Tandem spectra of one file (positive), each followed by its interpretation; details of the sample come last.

dict(Spectrum="F1", PrecursorMz=592.4780, masses=np.array([227.2013, 199.1695, 592.4792, 87.0434, 175.1335, 117.0950, 173.1492, 255.2363, 115.1124, 228.2052, 95.0854, 590.4427, 310.3115, 290.1942]), heights=np.array([100, 83, 31, 27, 19, 19, 17, 17, 16, 15, 14, 13, 12, 10]), ion=["C14H27O2+", "C12H23O2+", "precursor", "C4H7O2+", "C9H19O3+", "", "", "", "C7H15O+", "", "C7H11+", "", "C20H40NO+", ""])
Tentative composition C32H66NO8+. A better scan would help confirm this. Retention 8.7 min.

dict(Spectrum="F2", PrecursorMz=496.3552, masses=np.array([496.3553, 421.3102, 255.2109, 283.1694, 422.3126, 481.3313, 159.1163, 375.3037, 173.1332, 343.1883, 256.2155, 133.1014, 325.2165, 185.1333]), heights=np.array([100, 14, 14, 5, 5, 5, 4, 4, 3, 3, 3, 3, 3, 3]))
Small ions: 173.1332 C13H17+, 133.1014 C10H13+. Retention 8.6 min.

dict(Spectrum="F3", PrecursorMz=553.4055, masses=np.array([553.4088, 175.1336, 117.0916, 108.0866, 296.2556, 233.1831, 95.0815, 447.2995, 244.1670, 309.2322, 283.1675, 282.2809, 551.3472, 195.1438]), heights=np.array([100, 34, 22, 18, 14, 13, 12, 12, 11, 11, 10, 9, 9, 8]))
Small ions: 117.0916 C6H13O2+. Retention 8.8 min.

dict(Spectrum="F4", PrecursorMz=565.5679, masses=np.array([565.5673, 310.3108, 282.2798, 283.2850, 299.3074, 311.3139, 309.3264, 327.3387, 117.0906, 175.1313, 281.2910, 176.1367, 312.3181, 99.0808]), heights=np.array([100, 61, 57, 19, 13, 11, 11, 10, 9, 8, 7, 3, 3, 3]), ion=["precursor", "C20H40NO+", "C18H36NO+", "", "", "", "C20H41N2+", "", "C6H13O2+", "", "", "", "", "C6H11O+"])
[M+H]+ of C36H72N2O2; probably N-[2-(hexadecanoylamino)ethyl]octadecanamide, CCCCCCCCCCCCCCCCCC(=O)NCCNC(=O)CCCCCCCCCCCCCCC or a near isomer. Retention 8.9 min.
Chance of each structure for C36H72N2O2 [M+H]+: N-[2-(hexadecanoylamino)ethyl]octadecanamide, CCCCCCCCCCCCCCCCCC(=O)NCCNC(=O)CCCCCCCCCCCCCCC: 71% | none of these: 29%

dict(Spectrum="F5", PrecursorMz=565.5667, masses=np.array([565.5659, 310.3112, 282.2805, 311.3144, 299.3068, 327.3378, 283.2829, 281.2957, 309.3262, 117.0913, 233.1756, 300.3085]), heights=np.array([100, 74, 72, 16, 15, 15, 14, 12, 11, 5, 4, 3]), ion=["precursor", "C20H40NO+", "C18H36NO+", "", "C18H39N2O+", "C20H43N2O+", "", "C18H37N2+", "C20H41N2+", "C6H13O2+", "", ""])
[M+H]+ of C36H72N2O2; probably N-[2-(hexadecanoylamino)ethyl]octadecanamide, CCCCCCCCCCCCCCCCCC(=O)NCCNC(=O)CCCCCCCCCCCCCCC or a near isomer. Class: Fatty Acyls. Retention 9.0 min.
Chance of each structure for C36H72N2O2 [M+H]+: N-[2-(hexadecanoylamino)ethyl]octadecanamide, CCCCCCCCCCCCCCCCCC(=O)NCCNC(=O)CCCCCCCCCCCCCCC: 73% | none of these: 27%

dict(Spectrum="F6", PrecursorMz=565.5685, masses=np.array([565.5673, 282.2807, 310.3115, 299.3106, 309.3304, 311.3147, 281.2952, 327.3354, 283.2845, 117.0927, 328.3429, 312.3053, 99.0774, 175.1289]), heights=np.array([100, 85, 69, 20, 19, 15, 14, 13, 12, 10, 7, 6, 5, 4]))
Ion formula C36H73N2O2+; adduct and structure open. A better scan would help confirm this. Retention 8.8 min.

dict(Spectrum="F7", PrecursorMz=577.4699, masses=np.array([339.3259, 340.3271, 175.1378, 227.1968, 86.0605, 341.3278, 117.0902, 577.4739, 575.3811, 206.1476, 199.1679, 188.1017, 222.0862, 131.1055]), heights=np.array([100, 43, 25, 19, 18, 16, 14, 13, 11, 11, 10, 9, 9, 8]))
Tentative composition C32H65O8+. A better scan would help confirm this. Retention 8.6 min.

dict(Spectrum="F8", PrecursorMz=565.5682, masses=np.array([565.5674, 282.2802, 310.3115, 299.3067, 311.3153, 283.2838, 327.3377, 309.3279, 281.2964, 117.0909, 175.1332, 300.3096, 328.3396]), heights=np.array([100, 76, 71, 17, 15, 15, 14, 14, 12, 7, 4, 4, 4]), ion=["precursor", "C18H36NO+", "C20H40NO+", "C18H39N2O+", "", "", "C20H43N2O+", "C20H41N2+", "C18H37N2+", "C6H13O2+", "", "", ""])
[M+H]+ of C36H72N2O2; probably N-[2-(hexadecanoylamino)ethyl]octadecanamide, CCCCCCCCCCCCCCCCCC(=O)NCCNC(=O)CCCCCCCCCCCCCCC or a near isomer. Class: Fatty Acyls. Retention 9.0 min.
Chance of each structure for C36H72N2O2 [M+H]+: N-[2-(hexadecanoylamino)ethyl]octadecanamide, CCCCCCCCCCCCCCCCCC(=O)NCCNC(=O)CCCCCCCCCCCCCCC: 73% | none of these: 27%

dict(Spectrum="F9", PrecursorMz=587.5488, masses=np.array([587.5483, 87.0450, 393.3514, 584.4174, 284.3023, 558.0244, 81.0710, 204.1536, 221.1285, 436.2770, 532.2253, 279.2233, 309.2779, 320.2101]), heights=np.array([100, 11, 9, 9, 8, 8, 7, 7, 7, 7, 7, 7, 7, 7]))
Tentative composition C36H72N2NaO2+. This ion alone may not settle the call. Retention 9.0 min.

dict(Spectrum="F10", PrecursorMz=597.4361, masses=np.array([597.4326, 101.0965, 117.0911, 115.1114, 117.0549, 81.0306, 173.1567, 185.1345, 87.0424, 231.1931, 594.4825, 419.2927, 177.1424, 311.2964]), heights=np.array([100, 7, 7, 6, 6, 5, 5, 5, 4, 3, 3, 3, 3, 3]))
Small ions: 117.0911 C6H13O2+, 117.0549 C5H9O3+, 101.0965 C6H13O+. Retention 8.6 min.

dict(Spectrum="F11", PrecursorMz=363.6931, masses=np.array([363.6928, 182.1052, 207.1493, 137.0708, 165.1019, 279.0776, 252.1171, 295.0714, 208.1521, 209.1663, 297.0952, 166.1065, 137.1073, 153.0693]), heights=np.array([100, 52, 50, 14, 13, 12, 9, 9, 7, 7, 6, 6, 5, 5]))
Small ions: 137.1073 C8H13N2+, 137.0708 C7H9N2O+. Retention 8.7 min.

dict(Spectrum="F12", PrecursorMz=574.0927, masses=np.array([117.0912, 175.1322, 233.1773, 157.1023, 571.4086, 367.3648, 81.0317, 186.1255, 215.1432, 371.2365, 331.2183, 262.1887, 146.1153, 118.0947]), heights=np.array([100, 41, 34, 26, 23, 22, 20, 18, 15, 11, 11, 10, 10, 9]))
Small ions: 117.0912 C6H13O2+. Retention 8.9 min.

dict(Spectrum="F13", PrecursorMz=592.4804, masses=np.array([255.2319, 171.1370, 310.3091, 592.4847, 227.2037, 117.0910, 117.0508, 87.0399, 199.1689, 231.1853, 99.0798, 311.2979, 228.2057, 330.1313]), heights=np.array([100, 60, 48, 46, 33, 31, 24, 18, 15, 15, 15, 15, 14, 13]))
Tentative composition C32H66NO8+. A better scan would help confirm this. Retention 8.7 min.

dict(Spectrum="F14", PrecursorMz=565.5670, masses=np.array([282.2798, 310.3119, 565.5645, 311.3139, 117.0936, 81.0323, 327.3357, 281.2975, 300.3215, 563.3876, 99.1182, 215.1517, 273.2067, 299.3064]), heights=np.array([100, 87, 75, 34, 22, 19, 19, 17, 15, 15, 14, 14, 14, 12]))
Tentative composition C36H73N2O2+. Retention 8.8 min.

dict(Spectrum="F15", PrecursorMz=565.5670, masses=np.array([565.5679, 310.3117, 282.2798, 311.3143, 299.3063, 283.2822, 327.3372, 309.3267, 281.2960, 175.1342, 117.0911, 328.3404]), heights=np.array([100, 72, 67, 14, 14, 14, 13, 12, 11, 5, 5, 4]), ion=["precursor", "C20H40NO+", "C18H36NO+", "", "C18H39N2O+", "", "C20H43N2O+", "C20H41N2+", "C18H37N2+", "", "C6H13O2+", ""])
[M+H]+ of C36H72N2O2; probably N-[2-(hexadecanoylamino)ethyl]octadecanamide, CCCCCCCCCCCCCCCCCC(=O)NCCNC(=O)CCCCCCCCCCCCCCC or a near isomer. Class: Fatty Acyls. Retention 8.9 min.
Chance of each structure for C36H72N2O2 [M+H]+: N-[2-(hexadecanoylamino)ethyl]octadecanamide, CCCCCCCCCCCCCCCCCC(=O)NCCNC(=O)CCCCCCCCCCCCCCC: 73% | none of these: 27%

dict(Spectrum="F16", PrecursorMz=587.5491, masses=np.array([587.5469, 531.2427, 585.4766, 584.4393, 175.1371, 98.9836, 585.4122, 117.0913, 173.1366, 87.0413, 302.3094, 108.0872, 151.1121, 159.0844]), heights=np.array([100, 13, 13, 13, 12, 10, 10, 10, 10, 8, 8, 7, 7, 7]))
Tentative composition C36H72N2NaO2+. This ion alone may not settle the call. Retention 8.9 min.

dict(Spectrum="F17", PrecursorMz=575.4527, masses=np.array([227.2007, 199.1693, 200.1718, 228.2057, 311.2962, 572.4417, 255.2293, 229.2110, 142.0863, 144.1002, 112.0829, 163.1105, 339.3314, 558.4547]), heights=np.array([100, 80, 23, 15, 10, 9, 9, 8, 7, 6, 6, 6, 6, 6]), ion=["C14H27O2+", "C12H23O2+", "", "", "", "", "", "", "", "", "", "", "", ""])
Tentative composition C32H63O8+. A better scan would help confirm this. Retention 8.7 min.

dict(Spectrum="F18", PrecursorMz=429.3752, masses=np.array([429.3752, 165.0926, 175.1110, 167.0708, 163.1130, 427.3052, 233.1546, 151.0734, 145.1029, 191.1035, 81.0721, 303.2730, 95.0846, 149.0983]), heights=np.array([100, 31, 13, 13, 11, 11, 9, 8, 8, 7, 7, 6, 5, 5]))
Ion formula C29H49O2+; adduct and structure open. A better scan would help confirm this. Retention 9.1 min.

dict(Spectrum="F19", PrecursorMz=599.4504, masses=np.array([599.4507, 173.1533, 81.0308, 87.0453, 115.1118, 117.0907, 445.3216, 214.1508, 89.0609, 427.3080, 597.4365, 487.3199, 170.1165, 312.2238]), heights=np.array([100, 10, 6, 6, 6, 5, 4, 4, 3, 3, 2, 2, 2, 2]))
Tentative composition C32H64NaO8+. This ion alone may not settle the call. Retention 8.6 min.

dict(Spectrum="F20", PrecursorMz=575.4532, masses=np.array([227.2000, 199.1696, 171.1372, 200.1748, 255.2327, 228.2023, 86.0570, 573.3583, 311.2957, 97.0629, 179.1470, 131.0697, 233.1723, 572.4172]), heights=np.array([100, 93, 24, 21, 18, 10, 8, 7, 7, 7, 6, 5, 5, 5]), ion=["C14H27O2+", "C12H23O2+", "C10H19O2+", "", "C16H31O2+", "", "", "", "C20H39O2+", "", "", "C6H11O3+", "", ""])
Tentative composition C32H63O8+. A better scan would help confirm this. Retention 8.7 min.

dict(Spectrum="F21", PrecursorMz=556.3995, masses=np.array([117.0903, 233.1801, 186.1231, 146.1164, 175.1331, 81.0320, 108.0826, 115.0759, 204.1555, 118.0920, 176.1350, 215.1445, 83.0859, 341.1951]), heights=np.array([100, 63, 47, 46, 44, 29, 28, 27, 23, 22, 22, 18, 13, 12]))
Small ions: 115.0759 C6H11O2+, 83.0859 C6H11+. Retention 8.8 min.

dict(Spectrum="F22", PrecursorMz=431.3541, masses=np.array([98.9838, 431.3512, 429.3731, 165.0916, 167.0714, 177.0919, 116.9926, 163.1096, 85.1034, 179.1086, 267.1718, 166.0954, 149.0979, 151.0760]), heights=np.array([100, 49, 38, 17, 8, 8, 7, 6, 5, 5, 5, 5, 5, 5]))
Tentative composition C28H47O3+. A better scan would help confirm this. Some main peaks are unassigned, so the spectrum may be mixed. Retention 9.1 min.

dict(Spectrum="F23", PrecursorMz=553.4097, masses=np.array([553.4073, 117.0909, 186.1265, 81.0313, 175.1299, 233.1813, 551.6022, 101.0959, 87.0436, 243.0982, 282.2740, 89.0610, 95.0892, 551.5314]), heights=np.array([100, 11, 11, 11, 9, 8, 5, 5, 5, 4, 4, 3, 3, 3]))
Tentative composition C30H58NaO7+. A better scan would help confirm this. Retention 8.7 min.

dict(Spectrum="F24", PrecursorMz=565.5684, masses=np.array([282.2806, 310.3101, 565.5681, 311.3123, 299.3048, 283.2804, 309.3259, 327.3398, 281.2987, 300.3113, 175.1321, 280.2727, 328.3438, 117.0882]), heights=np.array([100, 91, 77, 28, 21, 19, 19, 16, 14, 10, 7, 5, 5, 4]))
Tentative composition C36H73N2O2+. A better scan would help confirm this. Retention 8.8 min.

dict(Spectrum="F25", PrecursorMz=565.5670, masses=np.array([310.3108, 565.5670, 282.2794, 309.3264, 283.2818, 311.3121, 327.3358, 175.1363, 300.3161, 281.2999, 299.3048, 117.0913, 227.1402, 345.2396]), heights=np.array([100, 81, 65, 29, 26, 25, 23, 10, 8, 7, 7, 6, 6, 6]), ion=["C20H40NO+", "precursor", "C18H36NO+", "C20H41N2+", "", "", "", "", "", "", "", "C6H13O2+", "", ""])
Tentative composition C36H73N2O2+. Retention 8.8 min.
Chance of each structure for C36H72N2O2 [M+H]+: N-[2-(hexadecanoylamino)ethyl]octadecanamide, CCCCCCCCCCCCCCCCCC(=O)NCCNC(=O)CCCCCCCCCCCCCCC: 19% | N-[4-(hexadecanoylamino)butyl]hexadecanamide, CCCCCCCCCCCCCCCC(=O)NCCCCNC(=O)CCCCCCCCCCCCCCC: 12% | none of these: 69%

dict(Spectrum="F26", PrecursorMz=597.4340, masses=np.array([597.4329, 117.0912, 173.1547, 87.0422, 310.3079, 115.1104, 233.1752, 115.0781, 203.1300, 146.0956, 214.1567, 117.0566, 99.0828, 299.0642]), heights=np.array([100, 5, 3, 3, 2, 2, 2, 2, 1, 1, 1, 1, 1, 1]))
Tentative composition C32H62NaO8+. This ion alone may not settle the call. Retention 8.6 min.

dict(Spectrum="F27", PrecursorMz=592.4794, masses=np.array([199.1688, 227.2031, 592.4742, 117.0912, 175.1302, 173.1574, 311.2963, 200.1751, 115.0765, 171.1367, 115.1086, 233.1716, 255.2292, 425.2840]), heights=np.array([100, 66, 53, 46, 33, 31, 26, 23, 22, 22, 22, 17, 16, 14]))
Small ions: 117.0912 C6H13O2+. Retention 8.7 min.

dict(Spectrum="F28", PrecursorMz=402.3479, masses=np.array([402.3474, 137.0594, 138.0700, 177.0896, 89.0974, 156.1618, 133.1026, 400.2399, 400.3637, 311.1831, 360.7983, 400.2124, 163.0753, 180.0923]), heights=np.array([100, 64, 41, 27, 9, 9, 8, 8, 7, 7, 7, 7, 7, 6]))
No confident match or formula. Retention 9.1 min.

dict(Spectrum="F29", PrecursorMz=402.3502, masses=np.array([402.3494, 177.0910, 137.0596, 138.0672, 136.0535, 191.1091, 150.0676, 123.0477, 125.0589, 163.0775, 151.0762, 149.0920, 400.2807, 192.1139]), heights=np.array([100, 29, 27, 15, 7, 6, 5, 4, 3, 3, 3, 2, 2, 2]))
Candidate ion formulas, none certain: C23H49NO2P+ (score 0.15, explains 47%). Small ions: 149.0920 C5H13N2O3+. Retention 9.1 min.

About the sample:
Sample origin: Homo sapiens
Instrument: maXis impact HD
Sample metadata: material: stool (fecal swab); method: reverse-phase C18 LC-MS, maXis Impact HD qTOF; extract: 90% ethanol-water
Project: American Gut Phase 1 - Metabolomics
